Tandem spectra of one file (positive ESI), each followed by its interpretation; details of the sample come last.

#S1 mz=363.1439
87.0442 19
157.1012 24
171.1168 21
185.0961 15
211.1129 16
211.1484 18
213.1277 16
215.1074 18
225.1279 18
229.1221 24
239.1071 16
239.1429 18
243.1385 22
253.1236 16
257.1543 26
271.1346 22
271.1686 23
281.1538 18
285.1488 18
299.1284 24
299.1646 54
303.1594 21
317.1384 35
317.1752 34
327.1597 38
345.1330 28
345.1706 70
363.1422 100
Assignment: C19H23O7+; most likely C19H22O7 as [M+H]+. No structure assigned. Confidence 0.89. It comes off at 6.2 min.
Peak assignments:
363.1422 precursor
345.1330 C19H21O6+
317.1384 C18H21O5+
299.1284 C18H19O4+
285.1488 C18H21O3+
257.1543 C17H21O2+
243.1385 C16H19O2+
239.1429 C17H19O+
239.1071 C16H15O2+
229.1221 C15H17O2+
225.1279 C16H17O+
215.1074 C14H15O2+
213.1277 C15H17O+
211.1484 C16H19+
211.1129 C15H15O+
185.0961 C13H13O+
171.1168 C13H15+
157.1012 C12H13+
87.0442 C4H7O2+

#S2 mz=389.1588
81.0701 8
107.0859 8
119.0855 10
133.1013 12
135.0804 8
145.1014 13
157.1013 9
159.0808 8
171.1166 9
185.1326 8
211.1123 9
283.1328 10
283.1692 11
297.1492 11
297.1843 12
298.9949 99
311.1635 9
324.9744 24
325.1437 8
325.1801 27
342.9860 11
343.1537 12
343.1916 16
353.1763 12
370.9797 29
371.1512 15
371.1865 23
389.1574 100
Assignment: Tentative composition C19H26NaO7+. It comes off at 6.8 min.

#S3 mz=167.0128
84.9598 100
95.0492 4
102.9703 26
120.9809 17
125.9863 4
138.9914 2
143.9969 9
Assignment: Reads as inorganic or metal-containing ion. Confidence 0.80. It comes off at 6.9 min.

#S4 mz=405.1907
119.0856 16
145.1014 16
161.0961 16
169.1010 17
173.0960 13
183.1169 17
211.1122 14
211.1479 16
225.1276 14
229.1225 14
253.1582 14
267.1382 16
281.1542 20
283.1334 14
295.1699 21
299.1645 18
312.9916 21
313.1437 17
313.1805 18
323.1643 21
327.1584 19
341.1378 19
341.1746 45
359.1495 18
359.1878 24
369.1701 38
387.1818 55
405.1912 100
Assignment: C22H29O7+; most likely C22H28O7 as [M+H]+. No structure assigned. Confidence 0.82. It comes off at 6.6 min.
Peak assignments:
405.1912 precursor
369.1701 C22H25O5+
359.1495 C20H23O6+
341.1746 C21H25O4+
341.1378 C20H21O5+
323.1643 C21H23O3+
313.1805 C20H25O3+
313.1437 C19H21O4+
299.1645 C19H23O3+
295.1699 C20H23O2+
283.1334 C18H19O3+
281.1542 C19H21O2+
267.1382 C18H19O2+
253.1582 C18H21O+
229.1225 C15H17O2+
225.1276 C16H17O+
211.1479 C16H19+
211.1122 C15H15O+
183.1169 C14H15+
173.0960 C12H13O+
169.1010 C13H13+
161.0961 C11H13O+
145.1014 C11H13+
119.0856 C9H11+

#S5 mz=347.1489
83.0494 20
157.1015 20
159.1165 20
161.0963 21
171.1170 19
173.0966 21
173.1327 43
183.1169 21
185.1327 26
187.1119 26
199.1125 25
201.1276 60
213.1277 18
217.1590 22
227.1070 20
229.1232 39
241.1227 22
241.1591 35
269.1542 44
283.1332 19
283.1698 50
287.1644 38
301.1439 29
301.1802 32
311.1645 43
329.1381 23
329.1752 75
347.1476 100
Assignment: C19H23O6+; most likely C19H22O6 as [M+H]+. No structure assigned. Confidence 0.90. It comes off at 6.8 min.
Peak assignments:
347.1476 precursor
329.1381 C19H21O5+
301.1439 C18H21O4+
283.1332 C18H19O3+
269.1542 C18H21O2+
241.1591 C17H21O+
241.1227 C16H17O2+
229.1232 C15H17O2+
227.1070 C15H15O2+
217.1590 C15H21O+
213.1277 C15H17O+
201.1276 C14H17O+
199.1125 C14H15O+
187.1119 C13H15O+
185.1327 C14H17+
183.1169 C14H15+
173.1327 C13H17+
173.0966 C12H13O+
171.1170 C13H15+
161.0963 C11H13O+
159.1165 C12H15+
157.1015 C12H13+
83.0494 C5H7O+

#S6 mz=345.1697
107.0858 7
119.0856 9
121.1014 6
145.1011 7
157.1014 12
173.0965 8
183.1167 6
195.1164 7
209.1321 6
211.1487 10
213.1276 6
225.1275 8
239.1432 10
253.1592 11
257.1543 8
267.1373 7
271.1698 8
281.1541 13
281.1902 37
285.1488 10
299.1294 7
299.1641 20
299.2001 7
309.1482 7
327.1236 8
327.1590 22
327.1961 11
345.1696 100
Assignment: Composition C20H25O5+; not identified further. Confidence 1.00. It comes off at 6.8 min.
Peak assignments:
345.1696 precursor
327.1590 C20H23O4+
309.1482 C20H21O3+
299.1641 C19H23O3+
285.1488 C18H21O3+
281.1541 C19H21O2+
271.1698 C18H23O2+
267.1373 C18H19O2+
257.1543 C17H21O2+
253.1592 C18H21O+
239.1432 C17H19O+
225.1275 C16H17O+
213.1276 C15H17O+
211.1487 C16H19+
209.1321 C16H17+
195.1164 C15H15+
183.1167 C14H15+
173.0965 C12H13O+
157.1014 C12H13+
145.1011 C11H13+
121.1014 C9H13+
119.0856 C9H11+
107.0858 C8H11+

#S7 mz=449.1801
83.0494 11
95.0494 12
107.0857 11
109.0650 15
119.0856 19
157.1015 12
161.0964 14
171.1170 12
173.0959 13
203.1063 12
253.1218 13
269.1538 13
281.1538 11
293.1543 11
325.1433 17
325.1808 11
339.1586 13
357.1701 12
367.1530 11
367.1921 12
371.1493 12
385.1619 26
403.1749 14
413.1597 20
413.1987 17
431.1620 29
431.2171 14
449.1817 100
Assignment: Tentative composition C23H29O9+. This scan alone may not settle the call. Confidence 0.81. It comes off at 6.1 min.
Peak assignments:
449.1817 precursor
413.1597 C23H25O7+
403.1749 C22H27O7+
371.1493 C21H23O6+
357.1701 C21H25O5+
339.1586 C21H23O4+
325.1808 C21H25O3+
325.1433 C20H21O4+
293.1543 C20H21O2+
281.1538 C19H21O2+
269.1538 C18H21O2+
253.1218 C17H17O2+
203.1063 C13H15O2+
173.0959 C12H13O+
171.1170 C13H15+
161.0964 C11H13O+
157.1015 C12H13+
119.0856 C9H11+
109.0650 C7H9O+
107.0857 C8H11+
95.0494 C6H7O+
83.0494 C5H7O+

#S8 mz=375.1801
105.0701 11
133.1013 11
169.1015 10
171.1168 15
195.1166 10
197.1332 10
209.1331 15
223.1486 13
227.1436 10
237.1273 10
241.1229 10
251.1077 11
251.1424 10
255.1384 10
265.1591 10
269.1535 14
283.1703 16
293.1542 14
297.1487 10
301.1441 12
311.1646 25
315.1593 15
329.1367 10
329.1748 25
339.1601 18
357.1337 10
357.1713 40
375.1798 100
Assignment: Composition C21H27O6+; not identified further. Confidence 1.00. It comes off at 7.0 min.
Peak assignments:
375.1798 precursor
339.1601 C21H23O4+
329.1748 C20H25O4+
315.1593 C19H23O4+
311.1646 C20H23O3+
301.1441 C18H21O4+
297.1487 C19H21O3+
293.1542 C20H21O2+
283.1703 C19H23O2+
269.1535 C18H21O2+
265.1591 C19H21O+
255.1384 C17H19O2+
251.1424 C18H19O+
241.1229 C16H17O2+
237.1273 C17H17O+
227.1436 C16H19O+
223.1486 C17H19+
209.1331 C16H17+
197.1332 C15H17+
195.1166 C15H15+
171.1168 C13H15+
169.1015 C13H13+
133.1013 C10H13+
105.0701 C8H9+

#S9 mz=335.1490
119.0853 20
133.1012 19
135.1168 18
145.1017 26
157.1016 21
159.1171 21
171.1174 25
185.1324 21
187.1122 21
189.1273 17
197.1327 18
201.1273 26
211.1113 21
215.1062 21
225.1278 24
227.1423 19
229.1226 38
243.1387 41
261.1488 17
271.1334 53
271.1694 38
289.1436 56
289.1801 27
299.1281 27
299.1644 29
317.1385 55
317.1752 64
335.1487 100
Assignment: C18H23O6+; most likely C18H22O6 as [M+H]+. No structure assigned. Confidence 0.74. It comes off at 6.5 min.
Peak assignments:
335.1487 precursor
317.1385 C18H21O5+
299.1281 C18H19O4+
289.1436 C17H21O4+
271.1334 C17H19O3+
261.1488 C16H21O3+
243.1387 C16H19O2+
229.1226 C15H17O2+
227.1423 C16H19O+
225.1278 C16H17O+
215.1062 C14H15O2+
211.1113 C15H15O+
201.1273 C14H17O+
197.1327 C15H17+
189.1273 C13H17O+
187.1122 C13H15O+
185.1324 C14H17+
171.1174 C13H15+
159.1171 C12H15+
157.1016 C12H13+
145.1017 C11H13+
135.1168 C10H15+
133.1012 C10H13+
119.0853 C9H11+

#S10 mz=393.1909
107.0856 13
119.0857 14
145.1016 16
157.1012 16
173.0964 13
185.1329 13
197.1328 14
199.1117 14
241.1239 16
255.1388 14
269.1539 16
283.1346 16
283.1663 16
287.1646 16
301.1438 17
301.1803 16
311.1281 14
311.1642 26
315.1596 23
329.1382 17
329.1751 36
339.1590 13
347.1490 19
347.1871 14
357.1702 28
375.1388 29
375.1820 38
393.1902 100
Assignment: C21H29O7+; most likely C21H28O7 as [M+H]+. No structure assigned. Confidence 0.88. It comes off at 6.6 min.
Peak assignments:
393.1902 precursor
357.1702 C21H25O5+
347.1490 C19H23O6+
339.1590 C21H23O4+
329.1751 C20H25O4+
329.1382 C19H21O5+
315.1596 C19H23O4+
311.1642 C20H23O3+
311.1281 C19H19O4+
301.1803 C19H25O3+
301.1438 C18H21O4+
287.1646 C18H23O3+
269.1539 C18H21O2+
255.1388 C17H19O2+
199.1117 C14H15O+
197.1328 C15H17+
185.1329 C14H17+
173.0964 C12H13O+
157.1012 C12H13+
145.1016 C11H13+
119.0857 C9H11+
107.0856 C8H11+

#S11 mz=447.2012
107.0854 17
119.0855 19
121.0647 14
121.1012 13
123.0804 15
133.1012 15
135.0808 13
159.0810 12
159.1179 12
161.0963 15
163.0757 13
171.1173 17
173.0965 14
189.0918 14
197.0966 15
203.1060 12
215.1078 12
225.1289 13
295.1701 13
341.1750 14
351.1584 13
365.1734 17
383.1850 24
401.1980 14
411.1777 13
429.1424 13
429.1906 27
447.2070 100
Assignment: C24H31O8+; most likely C24H30O8 as [M+H]+. No structure assigned. Confidence 0.83. It comes off at 7.0 min.
Peak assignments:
447.2070 precursor
429.1906 C24H29O7+
383.1850 C23H27O5+
351.1584 C22H23O4+
341.1750 C21H25O4+
295.1701 C20H23O2+
215.1078 C14H15O2+
203.1060 C13H15O2+
197.0966 C14H13O+
189.0918 C12H13O2+
173.0965 C12H13O+
171.1173 C13H15+
163.0757 C10H11O2+
161.0963 C11H13O+
159.1179 C12H15+
159.0810 C11H11O+
135.0808 C9H11O+
133.1012 C10H13+
123.0804 C8H11O+
121.1012 C9H13+
121.0647 C8H9O+
119.0855 C9H11+
107.0854 C8H11+

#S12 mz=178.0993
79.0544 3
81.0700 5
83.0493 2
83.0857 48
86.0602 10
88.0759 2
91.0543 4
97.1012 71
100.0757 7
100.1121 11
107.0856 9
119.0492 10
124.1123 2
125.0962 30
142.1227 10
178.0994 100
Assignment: Tentatively 8-chlorooctanamide, NC(=O)CCCCCCCCl (C8H16ClNO, [M+H]+). Class: Fatty Acyls. Confidence 0.64. It comes off at 6.6 min.
Peak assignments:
178.0994 precursor
142.1227 C8H16NO+
100.1121 C6H14N+
100.0757 C5H10NO+
97.1012 C7H13+
86.0602 C4H8NO+
83.0857 C6H11+
81.0700 C6H9+
79.0544 C6H7+
Candidates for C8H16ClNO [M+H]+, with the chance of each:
8-chlorooctanamide, NC(=O)CCCCCCCCl, p=64%
other, p=36%

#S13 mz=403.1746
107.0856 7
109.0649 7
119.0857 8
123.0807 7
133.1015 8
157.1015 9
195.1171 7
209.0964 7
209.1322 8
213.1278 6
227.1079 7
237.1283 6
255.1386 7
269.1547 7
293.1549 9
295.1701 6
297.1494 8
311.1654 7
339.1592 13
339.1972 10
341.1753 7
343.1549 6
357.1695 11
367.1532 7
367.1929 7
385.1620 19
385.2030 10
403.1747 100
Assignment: Tentative composition C22H27O7+. This scan alone may not settle the call. Confidence 0.82. It comes off at 6.7 min.
Peak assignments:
403.1747 precursor
357.1695 C21H25O5+
343.1549 C20H23O5+
341.1753 C21H25O4+
339.1592 C21H23O4+
311.1654 C20H23O3+
297.1494 C19H21O3+
295.1701 C20H23O2+
269.1547 C18H21O2+
255.1386 C17H19O2+
237.1283 C17H17O+
213.1278 C15H17O+
209.1322 C16H17+
209.0964 C15H13O+
195.1171 C15H15+
157.1015 C12H13+
133.1015 C10H13+
123.0807 C8H11O+
119.0857 C9H11+
109.0649 C7H9O+
107.0856 C8H11+

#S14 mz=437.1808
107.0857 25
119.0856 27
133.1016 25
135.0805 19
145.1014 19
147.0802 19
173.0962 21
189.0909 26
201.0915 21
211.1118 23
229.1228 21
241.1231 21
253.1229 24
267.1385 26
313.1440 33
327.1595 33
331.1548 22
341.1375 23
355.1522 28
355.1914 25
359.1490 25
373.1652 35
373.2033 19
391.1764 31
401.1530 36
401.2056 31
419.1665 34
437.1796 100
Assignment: C22H29O9+; most likely C22H28O9 as [M+H]+. No structure assigned. Class: Prenol lipids. Confidence 0.89. It comes off at 6.2 min.
Peak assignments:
437.1796 precursor
391.1764 C21H27O7+
373.1652 C21H25O6+
359.1490 C20H23O6+
331.1548 C19H23O5+
327.1595 C20H23O4+
313.1440 C19H21O4+
267.1385 C18H19O2+
253.1229 C17H17O2+
241.1231 C16H17O2+
229.1228 C15H17O2+
211.1118 C15H15O+
201.0915 C13H13O2+
189.0909 C12H13O2+
173.0962 C12H13O+
147.0802 C10H11O+
145.1014 C11H13+
135.0805 C9H11O+
133.1016 C10H13+
119.0856 C9H11+
107.0857 C8H11+

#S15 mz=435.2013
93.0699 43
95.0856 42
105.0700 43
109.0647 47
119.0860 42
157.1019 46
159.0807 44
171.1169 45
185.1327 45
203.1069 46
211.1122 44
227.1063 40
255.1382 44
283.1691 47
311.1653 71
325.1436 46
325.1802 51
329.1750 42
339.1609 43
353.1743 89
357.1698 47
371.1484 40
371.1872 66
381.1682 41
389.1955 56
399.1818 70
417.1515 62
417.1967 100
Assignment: C23H31O8+; most likely C23H30O8 as [M+H]+. No structure assigned. Confidence 0.83. It comes off at 6.5 min.
Peak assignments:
389.1955 C22H29O6+
371.1484 C21H23O6+
357.1698 C21H25O5+
353.1743 C22H25O4+
329.1750 C20H25O4+
325.1802 C21H25O3+
325.1436 C20H21O4+
311.1653 C20H23O3+
283.1691 C19H23O2+
255.1382 C17H19O2+
227.1063 C15H15O2+
211.1122 C15H15O+
203.1069 C13H15O2+
185.1327 C14H17+
171.1169 C13H15+
159.0807 C11H11O+
157.1019 C12H13+
119.0860 C9H11+
109.0647 C7H9O+
105.0700 C8H9+
95.0856 C7H11+
93.0699 C7H9+

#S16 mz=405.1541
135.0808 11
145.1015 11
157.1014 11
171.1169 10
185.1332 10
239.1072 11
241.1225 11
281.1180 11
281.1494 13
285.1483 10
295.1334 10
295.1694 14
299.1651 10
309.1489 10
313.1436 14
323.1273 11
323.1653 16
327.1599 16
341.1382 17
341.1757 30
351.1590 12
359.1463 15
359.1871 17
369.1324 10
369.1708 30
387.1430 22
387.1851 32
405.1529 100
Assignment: Reads as calcium adduct ion (CaC15H29N2O8+). Confidence 0.69. It comes off at 6.2 min.

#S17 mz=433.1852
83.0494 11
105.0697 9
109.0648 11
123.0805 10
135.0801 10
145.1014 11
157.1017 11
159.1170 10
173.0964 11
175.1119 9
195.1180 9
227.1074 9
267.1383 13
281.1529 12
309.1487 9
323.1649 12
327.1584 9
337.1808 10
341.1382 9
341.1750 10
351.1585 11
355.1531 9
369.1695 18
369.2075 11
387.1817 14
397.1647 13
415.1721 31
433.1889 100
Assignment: Neutral losses: 2 H2O to 397.1647, CH2O2 + H2O to 369.1695. Small ions: 159.1170 C12H15+, 157.1017 C12H13+, 145.1014 C11H13+, 135.0801 C9H11O+, 123.0805 C8H11O+, 109.0648 C7H9O+, 105.0697 C8H9+, 83.0494 C5H7O+. Formula: undetermined. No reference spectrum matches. It comes off at 6.7 min.

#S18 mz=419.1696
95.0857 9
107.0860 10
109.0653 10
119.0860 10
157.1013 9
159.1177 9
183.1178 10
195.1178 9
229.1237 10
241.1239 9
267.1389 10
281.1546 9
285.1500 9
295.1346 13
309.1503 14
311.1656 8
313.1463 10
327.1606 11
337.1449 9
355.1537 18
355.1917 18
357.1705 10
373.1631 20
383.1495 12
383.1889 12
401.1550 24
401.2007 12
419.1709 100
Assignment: Tentative composition C22H27O8+. Confidence 0.73. It comes off at 6.2 min.
Peak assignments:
419.1709 precursor
383.1495 C22H23O6+
357.1705 C21H25O5+
355.1537 C21H23O5+
281.1546 C19H21O2+
267.1389 C18H19O2+
195.1178 C15H15+
183.1178 C14H15+
159.1177 C12H15+
157.1013 C12H13+
119.0860 C9H11+
109.0653 C7H9O+
107.0860 C8H11+
95.0857 C7H11+

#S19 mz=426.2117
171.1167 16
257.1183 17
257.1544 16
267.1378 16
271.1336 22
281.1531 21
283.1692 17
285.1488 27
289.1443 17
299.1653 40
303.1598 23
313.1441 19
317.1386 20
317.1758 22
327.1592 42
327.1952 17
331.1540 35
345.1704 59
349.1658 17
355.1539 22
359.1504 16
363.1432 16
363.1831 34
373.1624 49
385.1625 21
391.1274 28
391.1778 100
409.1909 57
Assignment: C21H32NO8+; most likely C21H28O8 as [M+NH4]+. No structure assigned. Confidence 0.93. It comes off at 6.5 min.
Peak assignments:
363.1432 C19H23O7+
355.1539 C21H23O5+
349.1658 C19H25O6+
345.1704 C20H25O5+
331.1540 C19H23O5+
327.1592 C20H23O4+
317.1758 C19H25O4+
317.1386 C18H21O5+
313.1441 C19H21O4+
303.1598 C18H23O4+
299.1653 C19H23O3+
289.1443 C17H21O4+
285.1488 C18H21O3+
283.1692 C19H23O2+
281.1531 C19H21O2+
267.1378 C18H19O2+
257.1544 C17H21O2+
171.1167 C13H15+

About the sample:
Source given for the study: environmental samples
MS platform: Q Exactive
Extract: solid phase extraction (PPL), methanol
Material: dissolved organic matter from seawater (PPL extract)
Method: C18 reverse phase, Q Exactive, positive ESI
Project: Lab ETNP 2017 and 2018
